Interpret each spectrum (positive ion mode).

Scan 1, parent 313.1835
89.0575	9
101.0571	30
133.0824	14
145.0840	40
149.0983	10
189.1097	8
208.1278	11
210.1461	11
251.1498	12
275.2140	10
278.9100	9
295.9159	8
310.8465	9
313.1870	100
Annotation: Tentative composition C13H29O8+. This scan alone may not settle the call. Observed at 114 s.

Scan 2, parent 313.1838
89.0597	19	C4H9O2+
101.0603	8	C5H9O2+
133.0892	15
145.0850	45	C7H13O3+
146.0871	6
163.0994	4
189.1090	9
207.1256	9
215.1246	4
225.1343	4	C9H21O6+
258.8961	4
296.1946	4
304.7157	3
313.1837	100	precursor
Annotation: C13H29O8+; most likely C13H28O8 as [M+H]+. No structure assigned. Likely class: Glycerolipids. This scan alone may not settle the call. (p = 0.88). Observed at 123 s.

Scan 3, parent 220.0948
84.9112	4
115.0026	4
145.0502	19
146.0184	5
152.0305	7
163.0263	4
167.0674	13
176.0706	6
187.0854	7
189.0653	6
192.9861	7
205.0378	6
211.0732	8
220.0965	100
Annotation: Tentative composition C12H14NO3+. This scan alone may not settle the call. Observed at 145 s.

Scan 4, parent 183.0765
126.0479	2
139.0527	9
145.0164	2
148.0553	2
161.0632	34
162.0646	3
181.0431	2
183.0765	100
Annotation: Reads as inorganic or metal-containing ion. This scan alone may not settle the call. (p = 0.64). Observed at 137 s.

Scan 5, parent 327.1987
89.0588	19	C4H9O2+ from *CCOCCO
95.0836	3
131.0658	4
133.0845	34	C6H13O3+ from *CCOCCOCCO
134.0869	3
177.1112	15	C8H17O4+ from *CCOCCOCCOCCO
177.1669	3
178.1128	4
212.8617	3
221.1338	8
239.1467	4	C10H23O6+ from *OCCOCCOCCOCCOCCO
283.1715	4
325.1654	3
327.2022	100	precursor
Annotation: [M+H]+ of C14H30O8, probably heptaethylene glycol, OCCOCCOCCOCCOCCOCCOCCO. Likely class: Organooxygen compounds. (p = 0.89). Observed at 141 s.
Chance of each structure for C14H30O8 [M+H]+: heptaethylene glycol, OCCOCCOCCOCCOCCOCCOCCO (0.89); other (0.11)

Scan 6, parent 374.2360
101.0595	6	C5H9O2+
133.0866	17	C6H13O3+
145.0844	5	C7H13O3+
195.1266	4
357.2103	100	C15H33O9+
358.2150	19
359.2190	5
374.2370	7	precursor
Annotation: C15H36NO9+; most likely C15H32O9 as [M+NH4]+. No structure assigned. Likely class: Glycerolipids. This scan alone may not settle the call. (p = 0.91). Observed at 131 s.
Chance of each structure for C15H32O9 [M+NH4]+: OCCOCCOCCOCCOCC(O)COCCOCCO (in silico) (0.05); 1,3-bis[2-[2-(2-hydroxyethoxy)ethoxy]ethoxy]propan-2-ol, OCCOCCOCCOCC(O)COCCOCCOCCO (0.05); OCCOCCOCCOCCOCCOCC(O)COCCO (in silico) (0.03); other (0.87)

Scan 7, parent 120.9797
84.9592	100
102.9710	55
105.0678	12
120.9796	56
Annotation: Reads as inorganic or metal-containing ion. This scan alone may not settle the call. (p = 0.72). Observed at 116 s.

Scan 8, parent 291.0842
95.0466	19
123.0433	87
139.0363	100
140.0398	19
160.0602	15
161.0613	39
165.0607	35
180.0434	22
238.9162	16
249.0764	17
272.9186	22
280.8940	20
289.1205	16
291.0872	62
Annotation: Tentative composition C15H15O6+. Much of the strong signal is not assigned to this ion. Observed at 126 s.

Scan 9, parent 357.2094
89.0603	21	C4H9O2+
101.0612	30	C5H9O2+
133.0863	60	C6H13O3+
145.0864	14	C7H13O3+
160.0536	11
163.0993	12
195.1203	23
207.1278	12
239.1479	8	C10H23O6+
269.1620	9	C11H25O7+
295.1671	11
328.1269	9
336.8753	8
357.2106	100	precursor
Annotation: C15H33O9+; most likely C15H32O9 as [M+H]+. No structure assigned. This scan alone may not settle the call. (p = 0.73). Observed at 130 s.
Chance of each structure for C15H32O9 [M+H]+: OCCOCCOCC(COCCOCCO)OCCOCCO (0.16); 1,3-bis[2-[2-(2-hydroxyethoxy)ethoxy]ethoxy]propan-2-ol, OCCOCCOCCOCC(O)COCCOCCOCCO (0.12); OCCOCCOCC(COCCO)(COCCO)COCCO (0.07); OCCOCCOCCOCCOCCOCCOCC(O)CO (0.03); COC(O)COCCOCCOCCOCCOCCOCCO (0.03); other (0.59)

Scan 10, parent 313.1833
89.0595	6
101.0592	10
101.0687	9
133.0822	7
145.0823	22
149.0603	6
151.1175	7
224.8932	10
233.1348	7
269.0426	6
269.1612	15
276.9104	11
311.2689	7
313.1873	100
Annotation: Tentative composition C13H29O8+. This scan alone may not settle the call. Observed at 116 s.

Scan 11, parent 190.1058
97.9617	19
118.0838	10
125.9846	11
144.1005	100	C7H14NO2+
172.0984	18	C8H14NO3+
Annotation: The ion is C8H16NO4+. Likely class: Carboxylic acids and derivatives. This scan alone may not settle the call. (p = 0.97). Observed at 121 s.

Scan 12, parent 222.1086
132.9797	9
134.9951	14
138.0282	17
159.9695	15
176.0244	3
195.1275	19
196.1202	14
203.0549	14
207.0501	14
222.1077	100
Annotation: Tentative composition C10H17NNaO3+. Another ion of the same compound would help confirm this. Observed at 126 s.

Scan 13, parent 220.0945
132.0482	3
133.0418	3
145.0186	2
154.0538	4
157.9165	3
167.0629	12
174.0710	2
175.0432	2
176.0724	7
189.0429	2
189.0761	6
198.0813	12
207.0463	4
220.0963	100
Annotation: Tentative composition C12H14NO3+. This scan alone may not settle the call. Observed at 142 s.

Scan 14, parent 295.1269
101.0601	14	C5H9O2+
120.0799	63	C8H10N+ phenylalanine immonium
149.0635	12
166.0884	86	C9H12NO2+ from *NC(Cc1ccccc1)C(=O)O
167.0931	13
185.1129	15
186.0885	27
209.0699	12	C13H9N2O+
232.0898	19
235.9512	20
278.1014	20	C14H16NO5+
279.2322	13
293.1001	19
295.1275	100	precursor
Annotation: [M+H]+ of C14H18N2O5, probably Glutamylphenylalanine, NC(CCC(=O)NC(Cc1ccccc1)C(=O)O)C(=O)O. Likely class: Carboxylic acids and derivatives. (p = 0.71). Observed at 116 s.
Chance of each structure for C14H18N2O5 [M+H]+: Glutamylphenylalanine, NC(CCC(=O)NC(Cc1ccccc1)C(=O)O)C(=O)O (0.71); other (0.29)

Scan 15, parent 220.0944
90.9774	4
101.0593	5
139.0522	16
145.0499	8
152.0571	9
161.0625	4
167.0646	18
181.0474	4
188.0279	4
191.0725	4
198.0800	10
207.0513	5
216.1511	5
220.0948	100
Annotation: Tentative composition C12H14NO3+. This scan alone may not settle the call. Observed at 144 s.

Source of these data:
Species: Homo sapiens
Acquired on: maXis
Extract: ethanol-water 1:1
Clinical group: healthy
Material: facial skin swab
Method: C18 reverse phase, ESI positive, maXis
Project: Shiseido skin samples
Keywords: skin, beauty products
